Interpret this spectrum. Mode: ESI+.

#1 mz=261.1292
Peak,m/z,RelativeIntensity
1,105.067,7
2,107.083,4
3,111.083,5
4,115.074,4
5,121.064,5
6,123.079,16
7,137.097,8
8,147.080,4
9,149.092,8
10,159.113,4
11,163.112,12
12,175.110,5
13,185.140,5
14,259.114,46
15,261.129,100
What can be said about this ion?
Composition C19H17O+; not identified further. This scan alone may not settle the call. Elutes at 10.9 min.

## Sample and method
Source: Homo sapiens
Mass spectrometer: maXis
Run details: extract: 90% ethanol, resuspended in 50% methanol; material: feces (swab extract); method: C18 RP-UHPLC, positive ESI, Bruker maXis Impact HD
Dataset: feeding study
